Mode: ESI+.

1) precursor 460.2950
56.064 | 3; 70.018 | 3; 80.100 | 3; 108.045 | 14 [C6H6NO+]; 120.044 | 32 [C7H6NO+]; 122.166 | 3; 123.859 | 3; 130.050 | 6; 137.060 | 4 [C8H9O2+]; 196.112 | 14 [C14H14N+]; 208.112 | 5 [C15H14N+]; 264.174 | 100 [C19H22N+]; 265.177 | 7; 287.114 | 8; 332.234 | 8 [C19H30N3O2+]; 336.172 | 5 [C20H22N3O2+]; 343.176 | 34; 358.197 | 6; 414.264 | 13; 460.302 | 5
Best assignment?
Ion formula probably C29H38N3O2+. A better scan would help confirm this. (p = 0.79). Retention 8.7 min.

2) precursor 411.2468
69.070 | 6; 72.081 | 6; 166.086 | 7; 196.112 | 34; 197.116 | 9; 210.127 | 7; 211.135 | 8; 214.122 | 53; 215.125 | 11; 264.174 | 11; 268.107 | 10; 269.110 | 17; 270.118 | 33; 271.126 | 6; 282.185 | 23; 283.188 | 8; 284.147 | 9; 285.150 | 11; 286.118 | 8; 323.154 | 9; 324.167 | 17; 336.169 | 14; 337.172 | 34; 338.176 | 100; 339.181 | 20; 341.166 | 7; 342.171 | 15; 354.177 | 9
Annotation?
Fragments with one fitting formula: 72.081 C4H10N+, 69.070 C5H9+. No formula scored well. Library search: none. Retention 8.7 min.

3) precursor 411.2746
69.070 | 9 [C5H9+]; 130.065 | 12 [C9H8N+]; 171.092 | 2; 196.112 | 4 [C14H14N+]; 198.127 | 51 [C14H16N+]; 199.131 | 5; 210.127 | 9 [C15H16N+]; 211.135 | 12 [C15H17N+•]; 258.123 | 7 [C14H16N3O2+]; 266.190 | 25 [C19H24N+]; 267.194 | 3; 269.111 | 2; 270.123 | 100 [C15H16N3O2+]; 271.126 | 9; 282.123 | 4; 326.184 | 2; 338.185 | 91; 339.188 | 13
Which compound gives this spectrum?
Ion formula probably C24H35N4O2+. This ion alone may not settle the call. (p = 0.61). Retention 9.0 min.

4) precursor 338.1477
69.070 | 9 [C5H9+]; 169.076 | 9 [C11H9N2+]; 170.096 | 2; 184.112 | 2; 207.065 | 6; 223.122 | 13 [C15H15N2+]; 226.098 | 7 [C13H12N3O+]; 238.098 | 7 [C14H12N3O+]; 239.118 | 5 [C15H15N2O+]; 253.084 | 4; 254.092 | 71 [C14H12N3O2+]; 256.153 | 5; 266.092 | 100 [C15H12N3O2+]; 267.096 | 12; 284.147 | 8; 310.154 | 3; 320.139 | 11 [C19H18N3O2+]; 338.147 | 21 [precursor]
Best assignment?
Ion formula probably C19H20N3O3+. Possibly formed in the source. (p = 0.76). Retention 8.9 min.

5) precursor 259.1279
57.045 | 23 [C2H5N2+]; 58.029 | 8 [C2H4NO+]; 71.050 | 2; 86.060 | 28 [C4H8NO+]; 101.035 | 6 [C3H5N2O2+]; 130.065 | 100 [C9H8N+]; 131.068 | 17; 168.102 | 9 [C9H14NO2+]; 184.133 | 38 [C10H18NO2+]; 217.050 | 3
Which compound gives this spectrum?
Ion formula probably C11H19N2O5+. (p = 0.79). Retention 9.0 min.

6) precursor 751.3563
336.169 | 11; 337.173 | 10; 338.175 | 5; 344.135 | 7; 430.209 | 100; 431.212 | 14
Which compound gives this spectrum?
Tentative formulas, best first: C44H51N2O9+ 0.09. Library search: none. Retention 8.6 min.

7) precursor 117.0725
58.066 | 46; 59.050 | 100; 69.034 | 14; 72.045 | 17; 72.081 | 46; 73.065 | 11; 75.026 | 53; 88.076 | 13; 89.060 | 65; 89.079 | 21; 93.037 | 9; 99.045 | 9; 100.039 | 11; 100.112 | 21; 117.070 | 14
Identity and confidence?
Precursor loses C3H6 to 75.026. No formula scored well. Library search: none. Retention 9.0 min.

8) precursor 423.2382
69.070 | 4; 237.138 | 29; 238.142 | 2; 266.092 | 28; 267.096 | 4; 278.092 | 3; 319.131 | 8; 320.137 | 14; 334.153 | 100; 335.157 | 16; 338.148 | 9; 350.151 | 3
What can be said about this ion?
Composition C24H31N4O3+; not identified further. This ion alone may not settle the call. Retention 8.7 min.

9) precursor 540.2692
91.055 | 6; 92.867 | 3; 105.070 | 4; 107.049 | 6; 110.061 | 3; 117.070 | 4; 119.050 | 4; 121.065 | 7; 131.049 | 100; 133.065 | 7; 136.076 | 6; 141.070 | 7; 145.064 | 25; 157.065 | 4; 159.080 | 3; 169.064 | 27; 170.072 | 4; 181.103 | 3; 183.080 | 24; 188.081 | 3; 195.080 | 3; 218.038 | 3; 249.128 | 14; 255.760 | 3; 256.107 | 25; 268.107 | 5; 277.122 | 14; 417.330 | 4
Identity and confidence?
Fragments with one fitting formula: 141.070 C11H9+, 136.076 C8H10NO+, 121.065 C8H9O+, 107.049 C7H7O+, 91.055 C7H7+. Tentative formulas, best first: C29H38N3O7+ 0.20. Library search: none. Retention 8.7 min.

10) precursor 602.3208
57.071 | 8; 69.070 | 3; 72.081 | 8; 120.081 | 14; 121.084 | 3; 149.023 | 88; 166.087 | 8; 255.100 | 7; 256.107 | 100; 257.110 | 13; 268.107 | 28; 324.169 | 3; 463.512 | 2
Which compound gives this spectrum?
Fragments with one fitting formula: 120.081 C8H10N+, 72.081 C4H10N+, 57.071 C4H9+. Tentative formulas, best first: C35H44N3O6+ 0.10. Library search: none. Retention 8.6 min.

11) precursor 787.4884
69.070 | 4 [C5H9+]; 130.065 | 9 [C9H8N+]; 196.112 | 3; 198.127 | 42 [C14H16N+]; 199.131 | 3; 210.127 | 8 [C15H16N+]; 211.135 | 6; 258.123 | 7 [C14H16N3O2+]; 266.190 | 23 [C19H24N+]; 267.193 | 2; 270.123 | 89 [C15H16N3O2+]; 271.126 | 5; 282.123 | 4; 326.185 | 4; 338.185 | 100; 339.188 | 10
Annotation?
Ion formula probably C48H63N6O4+. This ion alone may not settle the call. (p = 0.61). Retention 9.0 min.

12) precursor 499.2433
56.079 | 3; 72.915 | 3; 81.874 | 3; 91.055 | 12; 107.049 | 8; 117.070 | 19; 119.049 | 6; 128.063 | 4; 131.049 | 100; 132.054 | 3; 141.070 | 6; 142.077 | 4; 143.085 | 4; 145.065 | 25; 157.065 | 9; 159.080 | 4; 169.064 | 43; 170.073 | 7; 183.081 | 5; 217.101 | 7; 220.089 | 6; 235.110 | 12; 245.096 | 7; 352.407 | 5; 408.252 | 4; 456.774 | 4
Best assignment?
Fragments with one fitting formula: 141.070 C11H9+, 117.070 C9H9+, 107.049 C7H7O+. No formula scored well. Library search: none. Retention 8.7 min.

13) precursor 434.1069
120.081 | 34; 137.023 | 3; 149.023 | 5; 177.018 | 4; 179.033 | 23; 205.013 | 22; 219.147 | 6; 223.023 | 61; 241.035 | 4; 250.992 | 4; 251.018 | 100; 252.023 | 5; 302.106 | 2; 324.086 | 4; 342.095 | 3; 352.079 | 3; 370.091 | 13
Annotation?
Precursor loses CH2O2 + H2O to 370.091. Fragments with one fitting formula: 120.081 C8H10N+. No formula scored well. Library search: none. Retention 8.6 min.

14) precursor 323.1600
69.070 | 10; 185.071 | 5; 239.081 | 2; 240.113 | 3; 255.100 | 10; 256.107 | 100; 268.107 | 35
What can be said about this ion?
Reads as metal adduct ion. (p = 0.56). Retention 8.5 min.

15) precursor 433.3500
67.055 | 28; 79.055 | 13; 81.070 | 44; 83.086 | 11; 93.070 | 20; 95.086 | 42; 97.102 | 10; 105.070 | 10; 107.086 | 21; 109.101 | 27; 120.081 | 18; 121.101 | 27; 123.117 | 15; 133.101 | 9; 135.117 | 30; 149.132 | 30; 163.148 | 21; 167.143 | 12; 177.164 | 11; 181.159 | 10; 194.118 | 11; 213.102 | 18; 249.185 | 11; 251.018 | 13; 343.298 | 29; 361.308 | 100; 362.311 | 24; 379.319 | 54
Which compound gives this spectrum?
Precursor loses 3 H2O to 379.319. Fragments with one fitting formula: 167.143 C11H19O+, 163.148 C12H19+, 149.132 C11H17+, 135.117 C10H15+, 133.101 C10H13+, 123.117 C9H15+, 121.101 C9H13+, 120.081 C8H10N+, 109.101 C8H13+, 107.086 C8H11+, 105.070 C8H9+, 97.102 C7H13+, 95.086 C7H11+, 93.070 C7H9+, 83.086 C6H11+, 81.070 C6H9+, 79.055 C6H7+, 67.055 C5H7+. No formula scored well. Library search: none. Retention 8.9 min.

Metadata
Listed for the study as a whole: Bacteria, Fungi
Acquired on: Q Exactive Plus
Sample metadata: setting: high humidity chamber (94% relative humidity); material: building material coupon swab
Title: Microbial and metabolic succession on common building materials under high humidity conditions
